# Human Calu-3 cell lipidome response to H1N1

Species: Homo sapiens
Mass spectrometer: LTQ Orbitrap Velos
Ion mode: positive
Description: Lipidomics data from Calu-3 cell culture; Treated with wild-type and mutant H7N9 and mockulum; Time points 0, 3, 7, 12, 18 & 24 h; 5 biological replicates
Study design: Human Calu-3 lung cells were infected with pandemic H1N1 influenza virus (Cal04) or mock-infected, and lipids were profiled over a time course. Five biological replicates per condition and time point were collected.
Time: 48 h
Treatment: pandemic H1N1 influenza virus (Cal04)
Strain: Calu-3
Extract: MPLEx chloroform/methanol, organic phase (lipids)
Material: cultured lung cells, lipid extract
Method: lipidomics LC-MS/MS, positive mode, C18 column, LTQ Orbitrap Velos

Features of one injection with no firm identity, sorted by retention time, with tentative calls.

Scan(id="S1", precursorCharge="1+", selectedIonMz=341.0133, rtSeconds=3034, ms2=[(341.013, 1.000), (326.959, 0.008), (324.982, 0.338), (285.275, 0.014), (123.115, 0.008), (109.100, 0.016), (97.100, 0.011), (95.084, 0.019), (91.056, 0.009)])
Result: Tentative formulas, best first: C19H11Cl2O2+ 0.12.

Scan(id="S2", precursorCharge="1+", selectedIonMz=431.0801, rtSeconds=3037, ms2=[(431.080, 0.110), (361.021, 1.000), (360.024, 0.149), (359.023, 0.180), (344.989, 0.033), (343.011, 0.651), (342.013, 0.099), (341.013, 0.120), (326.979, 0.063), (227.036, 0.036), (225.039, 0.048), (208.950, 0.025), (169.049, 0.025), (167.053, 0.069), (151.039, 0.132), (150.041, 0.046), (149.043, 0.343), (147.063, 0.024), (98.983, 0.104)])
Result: Reads as inorganic or metal-containing ion. This scan alone may not settle the call. (p = 0.50)

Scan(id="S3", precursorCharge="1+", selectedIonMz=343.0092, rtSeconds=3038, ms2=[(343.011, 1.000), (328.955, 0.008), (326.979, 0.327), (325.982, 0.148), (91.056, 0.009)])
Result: Reads as inorganic or metal-containing ion. (p = 0.80)

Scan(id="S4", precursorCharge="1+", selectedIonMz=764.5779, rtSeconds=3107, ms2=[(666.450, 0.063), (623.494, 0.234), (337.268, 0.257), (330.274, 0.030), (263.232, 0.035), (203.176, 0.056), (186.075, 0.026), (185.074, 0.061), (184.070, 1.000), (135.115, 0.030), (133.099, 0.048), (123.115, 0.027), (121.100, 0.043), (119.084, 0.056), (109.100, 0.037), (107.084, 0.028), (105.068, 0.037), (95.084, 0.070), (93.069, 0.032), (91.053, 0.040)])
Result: Best ion formula, uncertain: C41H83NO9P+. This scan alone may not settle the call.

Scan(id="S5", precursorCharge="1+", selectedIonMz=884.5989, rtSeconds=3109, ms2=[(867.727, 0.086), (866.805, 0.307), (865.876, 0.032), (839.682, 0.048), (826.489, 0.028), (825.721, 0.036), (824.803, 0.093), (808.647, 0.038), (783.588, 0.409, "C45H84O8P+"), (767.636, 0.037), (743.784, 0.028), (702.256, 0.034), (699.634, 0.042), (690.677, 0.039), (628.206, 0.080), (627.546, 1.000, "C38H76O4P+"), (618.610, 0.052), (602.681, 0.069), (572.207, 0.033), (413.328, 0.029), (258.066, 0.547), (183.955, 0.424)])
Result: Best ion formula, uncertain: C48H87NO11P+. This scan alone may not settle the call. (p = 0.70)

Scan(id="S6", precursorCharge="1+", selectedIonMz=790.5953, rtSeconds=3149, ms2=[(772.726, 0.306), (760.005, 0.041), (758.605, 0.022), (732.470, 0.033), (731.588, 0.366), (730.559, 0.033), (692.749, 0.107), (650.457, 0.022), (649.463, 0.175), (631.376, 0.029), (607.602, 0.027), (605.565, 1.000, "C36H78O4P+"), (604.644, 0.099), (603.534, 0.077, "C39H71O4+"), (510.299, 0.021), (507.124, 0.032), (506.171, 0.021), (505.236, 0.026), (504.429, 0.021), (299.346, 0.022), (184.976, 0.036), (184.036, 0.691, "C4H11NO5P+")])
Result: Tentatively the lipid PS O-37:1 (C43H84NO9P, [M+H]+). This scan alone may not settle the call. (p = 0.68)

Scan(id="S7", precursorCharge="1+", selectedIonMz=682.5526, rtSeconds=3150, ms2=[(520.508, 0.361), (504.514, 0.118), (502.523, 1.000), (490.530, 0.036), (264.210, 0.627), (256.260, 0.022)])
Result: Reads as inorganic or metal-containing ion. This scan alone may not settle the call. (p = 0.78)

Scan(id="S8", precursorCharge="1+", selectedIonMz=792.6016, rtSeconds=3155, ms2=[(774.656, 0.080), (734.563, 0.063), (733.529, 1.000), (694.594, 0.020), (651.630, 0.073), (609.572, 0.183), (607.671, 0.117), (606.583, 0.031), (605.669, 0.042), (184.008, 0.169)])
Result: Best ion formula, uncertain: C43H85NO9P+. The selected precursor is its M+2 isotope peak.

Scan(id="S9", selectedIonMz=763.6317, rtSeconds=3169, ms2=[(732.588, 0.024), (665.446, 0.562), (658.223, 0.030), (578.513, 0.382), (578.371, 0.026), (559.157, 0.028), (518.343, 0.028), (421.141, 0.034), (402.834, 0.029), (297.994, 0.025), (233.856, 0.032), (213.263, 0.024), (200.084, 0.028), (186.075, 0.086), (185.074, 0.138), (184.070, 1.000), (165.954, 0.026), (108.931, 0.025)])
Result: Best ion formula, uncertain: C42H88N2O7P+.

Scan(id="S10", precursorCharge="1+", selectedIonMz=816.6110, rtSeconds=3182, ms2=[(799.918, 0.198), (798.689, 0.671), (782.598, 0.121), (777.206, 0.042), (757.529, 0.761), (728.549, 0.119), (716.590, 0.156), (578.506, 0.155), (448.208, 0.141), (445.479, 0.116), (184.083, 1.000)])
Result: Best ion formula, uncertain: C45H87NO9P+. This scan alone may not settle the call.

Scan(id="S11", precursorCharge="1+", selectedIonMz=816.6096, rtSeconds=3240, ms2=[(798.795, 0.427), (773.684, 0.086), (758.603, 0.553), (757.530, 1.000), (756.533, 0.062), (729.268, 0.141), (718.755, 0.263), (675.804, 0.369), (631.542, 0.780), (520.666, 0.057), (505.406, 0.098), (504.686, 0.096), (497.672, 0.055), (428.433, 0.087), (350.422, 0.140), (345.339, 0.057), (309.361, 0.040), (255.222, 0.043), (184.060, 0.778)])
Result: Best ion formula, uncertain: C45H87NO9P+. This scan alone may not settle the call.

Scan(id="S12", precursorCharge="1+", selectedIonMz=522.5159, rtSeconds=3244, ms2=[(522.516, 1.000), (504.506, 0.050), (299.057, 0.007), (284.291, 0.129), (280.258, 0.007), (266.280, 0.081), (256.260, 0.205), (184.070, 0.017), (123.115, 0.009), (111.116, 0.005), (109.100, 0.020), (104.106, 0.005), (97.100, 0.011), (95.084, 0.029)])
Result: Best ion formula, uncertain: C34H66NO2+. The selected precursor is its M+2 isotope peak.

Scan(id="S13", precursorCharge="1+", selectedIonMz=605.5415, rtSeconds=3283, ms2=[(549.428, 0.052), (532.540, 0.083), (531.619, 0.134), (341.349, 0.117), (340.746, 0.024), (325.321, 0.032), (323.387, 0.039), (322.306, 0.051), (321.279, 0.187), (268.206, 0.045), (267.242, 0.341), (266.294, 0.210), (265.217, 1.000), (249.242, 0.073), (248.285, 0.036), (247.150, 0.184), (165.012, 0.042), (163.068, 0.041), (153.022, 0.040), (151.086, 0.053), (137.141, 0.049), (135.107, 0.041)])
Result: Best ion formula, uncertain: C39H71O4+.

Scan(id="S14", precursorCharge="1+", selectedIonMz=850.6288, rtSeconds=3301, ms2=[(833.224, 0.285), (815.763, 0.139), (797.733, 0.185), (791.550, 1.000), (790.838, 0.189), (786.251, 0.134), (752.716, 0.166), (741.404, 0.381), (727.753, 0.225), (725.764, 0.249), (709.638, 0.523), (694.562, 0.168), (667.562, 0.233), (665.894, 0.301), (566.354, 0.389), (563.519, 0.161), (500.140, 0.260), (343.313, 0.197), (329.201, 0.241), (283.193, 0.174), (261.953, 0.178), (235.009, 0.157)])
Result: Best ion formula, uncertain: C49H89NO8P+. This scan alone may not settle the call.

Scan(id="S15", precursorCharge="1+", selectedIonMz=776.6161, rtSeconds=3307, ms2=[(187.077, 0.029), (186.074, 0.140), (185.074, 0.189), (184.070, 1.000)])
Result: Best ion formula, uncertain: C43H87NO8P+. This scan alone may not settle the call.

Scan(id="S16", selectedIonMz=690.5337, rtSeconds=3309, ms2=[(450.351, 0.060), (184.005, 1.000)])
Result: Best ion formula, uncertain: C38H75NO7P+. The selected precursor is its M+2 isotope peak.

Scan(id="S17", precursorCharge="1+", selectedIonMz=768.5763, rtSeconds=3322, ms2=[(709.623, 0.176), (670.567, 0.029), (627.594, 0.067, "C39H79O5+"), (585.689, 0.046), (527.392, 0.039), (186.123, 0.046), (185.012, 0.131), (184.025, 1.000, "C7H6NO5+")])
Result: Best ion formula, uncertain: C40H83NO10P+. This scan alone may not settle the call. (p = 0.71)

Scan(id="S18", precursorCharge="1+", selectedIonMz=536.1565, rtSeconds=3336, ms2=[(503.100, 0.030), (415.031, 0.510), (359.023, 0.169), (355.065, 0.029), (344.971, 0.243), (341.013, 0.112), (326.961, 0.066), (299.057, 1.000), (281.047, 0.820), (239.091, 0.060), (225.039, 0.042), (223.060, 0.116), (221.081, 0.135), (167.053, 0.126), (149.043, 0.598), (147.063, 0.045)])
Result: Reads as siloxane background ion. (p = 0.95)

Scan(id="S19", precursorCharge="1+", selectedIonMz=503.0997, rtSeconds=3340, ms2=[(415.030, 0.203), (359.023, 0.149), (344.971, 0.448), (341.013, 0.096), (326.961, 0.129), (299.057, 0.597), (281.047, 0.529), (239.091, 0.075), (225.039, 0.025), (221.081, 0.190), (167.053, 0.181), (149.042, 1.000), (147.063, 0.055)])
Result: Reads as siloxane background ion. (p = 0.95)

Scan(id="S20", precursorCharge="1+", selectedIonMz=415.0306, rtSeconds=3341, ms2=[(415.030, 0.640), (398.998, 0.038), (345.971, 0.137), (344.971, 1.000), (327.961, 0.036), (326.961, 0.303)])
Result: Reads as inorganic or metal-containing ion. (p = 0.80)

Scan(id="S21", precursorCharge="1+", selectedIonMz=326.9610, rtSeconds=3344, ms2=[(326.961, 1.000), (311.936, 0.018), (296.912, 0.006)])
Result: Reads as inorganic or metal-containing ion. This scan alone may not settle the call. (p = 0.78)

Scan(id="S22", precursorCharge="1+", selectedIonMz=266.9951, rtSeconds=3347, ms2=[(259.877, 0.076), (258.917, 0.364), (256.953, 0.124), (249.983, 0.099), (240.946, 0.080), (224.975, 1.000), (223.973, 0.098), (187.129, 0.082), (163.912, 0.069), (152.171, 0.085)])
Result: Reads as inorganic or metal-containing ion. (p = 0.80)
